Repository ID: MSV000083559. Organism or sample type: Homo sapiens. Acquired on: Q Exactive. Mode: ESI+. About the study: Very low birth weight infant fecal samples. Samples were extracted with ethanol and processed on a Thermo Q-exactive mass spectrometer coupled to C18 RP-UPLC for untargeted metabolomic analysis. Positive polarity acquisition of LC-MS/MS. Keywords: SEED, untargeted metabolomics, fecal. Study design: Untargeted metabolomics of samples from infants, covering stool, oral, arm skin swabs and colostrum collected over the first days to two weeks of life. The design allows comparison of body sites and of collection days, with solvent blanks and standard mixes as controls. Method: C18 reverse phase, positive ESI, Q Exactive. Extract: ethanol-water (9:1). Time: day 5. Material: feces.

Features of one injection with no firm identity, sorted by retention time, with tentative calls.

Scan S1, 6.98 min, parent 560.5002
	m=560.5035 i=100.0 "C34H67NNaO3+ (precursor)"
	m=59.0497 i=6.0 "C3H7O+"
	m=64.9778 i=1.9
	m=90.9761 i=1.4
	m=57.0339 i=1.3 "C3H5O+"
Call: Probably Cer 34:1;O2, C34H67NO3, as [M+Na]+. Another ion of the same compound would help confirm this.

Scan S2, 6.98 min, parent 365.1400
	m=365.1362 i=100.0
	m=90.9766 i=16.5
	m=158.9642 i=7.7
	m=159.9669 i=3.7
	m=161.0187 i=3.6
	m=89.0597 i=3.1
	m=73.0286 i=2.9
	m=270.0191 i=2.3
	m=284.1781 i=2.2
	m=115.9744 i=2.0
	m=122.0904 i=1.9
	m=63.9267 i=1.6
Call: Low-mass fragments fit 89.0597 C4H9O2+, 73.0286 C3H5O2+. Often a marker: 89.0597 (polyethylene glycol unit); isomers are possible. Formula: undetermined. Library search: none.

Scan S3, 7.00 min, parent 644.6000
	m=59.0497 i=100.0 "C3H7O+"
	m=644.5955 i=86.0 "C40H79NNaO3+ (precursor)"
	m=57.0340 i=26.1 "C3H5O+"
	m=115.0756 i=25.6 "C6H11O2+"
	m=87.0443 i=25.4 "C4H7O2+"
	m=117.0911 i=20.3 "C6H13O2+"
	m=175.1326 i=12.6 "C9H19O3+"
	m=99.0805 i=7.7 "C6H11O+"
	m=97.0652 i=4.2 "C6H9O+"
Call: A weak lead: Cer 40:1;O2, C40H79NO3, [M+Na]+. Another ion of the same compound would help confirm this.

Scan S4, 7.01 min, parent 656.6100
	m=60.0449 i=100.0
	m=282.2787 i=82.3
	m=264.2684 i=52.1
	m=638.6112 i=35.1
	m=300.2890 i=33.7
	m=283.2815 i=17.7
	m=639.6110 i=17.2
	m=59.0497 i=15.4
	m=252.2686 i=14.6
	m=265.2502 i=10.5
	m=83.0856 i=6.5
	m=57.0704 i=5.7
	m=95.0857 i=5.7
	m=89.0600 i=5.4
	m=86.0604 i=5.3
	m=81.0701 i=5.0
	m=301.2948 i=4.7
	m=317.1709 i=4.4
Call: Low-mass fragments fit 95.0857 C7H11+, 89.0600 C4H9O2+, 86.0604 C4H8NO+, 83.0856 C6H11+, 60.0449 C2H6NO+, 59.0497 C3H7O+, 57.0704 C4H9+. Formula candidates: C42H78N3O2+ (82% of fragment height). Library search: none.

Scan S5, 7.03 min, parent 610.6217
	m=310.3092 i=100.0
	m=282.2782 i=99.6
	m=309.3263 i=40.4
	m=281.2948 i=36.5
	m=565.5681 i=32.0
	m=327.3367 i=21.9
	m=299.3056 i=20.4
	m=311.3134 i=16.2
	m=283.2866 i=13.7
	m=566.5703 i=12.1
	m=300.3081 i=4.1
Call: Formula candidates: C38H80N3O2+ (79% of fragment height). The first would be C38H79N3O2 as [M+H]+. Under C38H80N3O2+: peaks explained: 565.5681 C36H73N2O2+, 327.3367 C20H43N2O+, 310.3092 C20H40NO+, 309.3263 C20H41N2+, 299.3056 C18H39N2O+, 282.2782 C18H36NO+, 281.2948 C18H37N2+. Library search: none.

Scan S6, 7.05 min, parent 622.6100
	m=59.0496 i=100.0 "C3H7O+"
	m=117.0910 i=24.7 "C6H13O2+"
	m=264.2683 i=21.7 "C18H34N+"
	m=57.0340 i=20.2 "C3H5O+"
	m=87.0442 i=17.9 "C4H7O2+"
	m=115.0754 i=15.1 "C6H11O2+"
	m=175.1329 i=14.2 "C9H19O3+"
	m=233.1748 i=7.8
	m=108.0858 i=7.3
	m=99.0805 i=7.2 "C6H11O+"
	m=157.1225 i=6.0 "C9H17O2+"
	m=101.0962 i=4.8 "C6H13O+"
Call: C40H80NO3+; most likely C40H79NO3 as [M+H]+. No structure assigned. This scan alone may not settle the call.

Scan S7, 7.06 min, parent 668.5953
	m=668.5955 i=100.0 "C42H79NNaO3+ (precursor)"
	m=59.0497 i=40.0 "C3H7O+"
	m=57.0340 i=10.3 "C3H5O+"
	m=87.0442 i=7.9 "C4H7O2+"
	m=117.0910 i=7.6 "C6H13O2+"
	m=115.0756 i=6.1 "C6H11O2+"
	m=264.2682 i=2.7
	m=175.1334 i=2.6 "C9H19O3+"
	m=283.2625 i=2.0 "C18H35O2+"
	m=131.0706 i=1.9 "C6H11O3+"
	m=60.0448 i=1.8 "C2H6NO+"
	m=101.0709 i=1.8
Call: Probably Cer 42:3;O2, C42H79NO3, as [M+Na]+. Another ion of the same compound would help confirm this.

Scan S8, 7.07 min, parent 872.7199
	m=60.0449 i=100.0 "C2H6NO+"
	m=262.2528 i=79.7 "C18H32N+"
	m=280.2636 i=63.5 "C18H34NO+"
	m=692.6555 i=43.6 "C44H86NO4+"
	m=693.6566 i=25.5 "C48H85O2+"
	m=95.0856 i=22.6 "C7H11+"
	m=298.2732 i=12.4 "C18H36NO2+"
	m=81.0702 i=10.3 "C6H9+"
	m=263.2362 i=9.6 "C18H31O+"
	m=147.1167 i=7.4 "C11H15+"
	m=69.0701 i=7.4 "C5H9+"
	m=90.9768 i=7.3
	m=281.2679 i=7.3
	m=158.9649 i=7.3
	m=67.0547 i=7.2 "C5H7+"
	m=245.2251 i=7.0 "C18H29+"
	m=470.7799 i=6.8
	m=71.0861 i=6.6 "C5H11+"
Call: Probably HexCer 44:1;O4, C50H97NO10, as [M+H]+.

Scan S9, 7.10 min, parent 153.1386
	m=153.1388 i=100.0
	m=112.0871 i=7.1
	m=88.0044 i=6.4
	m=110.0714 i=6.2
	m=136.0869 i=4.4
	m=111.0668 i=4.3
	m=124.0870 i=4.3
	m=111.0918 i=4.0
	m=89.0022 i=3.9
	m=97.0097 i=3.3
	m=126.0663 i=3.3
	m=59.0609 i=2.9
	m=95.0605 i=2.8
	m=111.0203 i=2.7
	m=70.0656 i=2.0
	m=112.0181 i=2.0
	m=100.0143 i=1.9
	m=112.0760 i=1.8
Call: Tentative composition C9H17N2+.

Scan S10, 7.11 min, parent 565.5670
	m=282.2783 i=100.0 "C18H36NO+"
	m=310.3092 i=97.1 "C20H40NO+"
	m=281.2948 i=32.3 "C18H37N2+"
	m=309.3260 i=31.6 "C20H41N2+"
	m=299.3052 i=24.7 "C18H39N2O+"
	m=327.3369 i=22.1 "C20H43N2O+"
	m=283.2823 i=18.2
	m=311.3133 i=17.3
	m=565.5671 i=10.0 "C36H73N2O2+ (precursor)"
	m=226.9517 i=7.2
	m=90.9767 i=5.0
	m=300.3083 i=4.5
	m=328.3401 i=4.4
Call: [M+H]+ of C36H72N2O2; probably N-[2-(hexadecanoylamino)ethyl]octadecanamide, CCCCCCCCCCCCCCCCCC(=O)NCCNC(=O)CCCCCCCCCCCCCCC or a near isomer. Class: Fatty Acyls.
Chance of each structure for C36H72N2O2 [M+H]+: N-[2-(hexadecanoylamino)ethyl]octadecanamide, CCCCCCCCCCCCCCCCCC(=O)NCCNC(=O)CCCCCCCCCCCCCCC 0.73; none of these 0.27

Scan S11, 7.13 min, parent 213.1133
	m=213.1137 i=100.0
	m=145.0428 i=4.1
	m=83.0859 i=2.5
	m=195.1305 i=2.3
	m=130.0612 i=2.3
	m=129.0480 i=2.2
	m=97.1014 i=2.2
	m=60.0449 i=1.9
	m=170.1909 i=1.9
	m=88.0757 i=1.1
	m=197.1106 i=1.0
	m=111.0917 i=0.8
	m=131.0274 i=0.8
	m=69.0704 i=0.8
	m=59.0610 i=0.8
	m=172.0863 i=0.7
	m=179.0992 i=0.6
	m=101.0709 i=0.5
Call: Tentative composition C12H13N4+. Another ion of the same compound would help confirm this.

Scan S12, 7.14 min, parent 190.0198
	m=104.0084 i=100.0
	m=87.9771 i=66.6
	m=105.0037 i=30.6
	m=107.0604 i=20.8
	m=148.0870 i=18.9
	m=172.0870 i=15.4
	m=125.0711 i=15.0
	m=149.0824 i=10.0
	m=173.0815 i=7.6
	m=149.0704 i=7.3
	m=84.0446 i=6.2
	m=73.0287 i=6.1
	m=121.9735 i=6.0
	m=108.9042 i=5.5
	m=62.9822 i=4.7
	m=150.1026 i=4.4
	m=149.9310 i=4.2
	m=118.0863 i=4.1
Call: Formula: undetermined. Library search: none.

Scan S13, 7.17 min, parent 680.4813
	m=495.2664 i=100.0 "C30H40O4P+"
	m=439.2036 i=59.7 "C26H32O4P+"
	m=551.3287 i=43.6 "C34H48O4P+"
	m=607.3908 i=33.5 "C38H56O4P+ (loss of C4H11N)"
	m=383.1412 i=33.3 "C22H24O4P+"
	m=57.0704 i=27.2 "C4H9+"
	m=496.2696 i=27.0
	m=552.3313 i=18.7
	m=663.4554 i=18.2 "C42H64O4P+ (loss of NH3)"
	m=440.2063 i=16.2
	m=608.3962 i=14.2
	m=327.0782 i=13.9 "C18H16O4P+"
	m=59.0609 i=13.0
	m=384.1468 i=8.6
	m=664.4548 i=7.4
	m=59.0497 i=4.9 "C3H7O+"
Call: [M+NH4]+ of C42H63O4P, probably Tris(2,4-di-tert-butylphenyl)phosphate, CC(C)(C)c1ccc(OP(=O)(Oc2ccc(C(C)(C)C)cc2C(C)(C)C)Oc2ccc(C(C)(C)C)cc2C(C)(C)C)c(C(C)(C)C)c1. Class: Organic phosphoric acids and derivatives.
Chance of each structure for C42H63O4P [M+NH4]+: Tris(2,4-di-tert-butylphenyl)phosphate, CC(C)(C)c1ccc(OP(=O)(Oc2ccc(C(C)(C)C)cc2C(C)(C)C)Oc2ccc(C(C)(C)C)cc2C(C)(C)C)c(C(C)(C)C)c1 0.85; none of these 0.15

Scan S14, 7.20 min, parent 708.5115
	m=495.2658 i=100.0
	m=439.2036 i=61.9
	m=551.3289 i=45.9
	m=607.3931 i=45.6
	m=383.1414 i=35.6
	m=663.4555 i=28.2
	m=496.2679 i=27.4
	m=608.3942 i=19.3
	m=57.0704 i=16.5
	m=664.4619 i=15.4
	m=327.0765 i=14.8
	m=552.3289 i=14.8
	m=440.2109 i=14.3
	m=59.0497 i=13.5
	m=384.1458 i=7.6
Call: Neutral losses: C2H7N to 663.4555. Low-mass fragments fit 59.0497 C3H7O+, 57.0704 C4H9+. Formula: undetermined. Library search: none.

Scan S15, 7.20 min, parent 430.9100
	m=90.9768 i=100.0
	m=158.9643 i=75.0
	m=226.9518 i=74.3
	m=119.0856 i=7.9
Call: Likely inorganic or metal-containing ion.
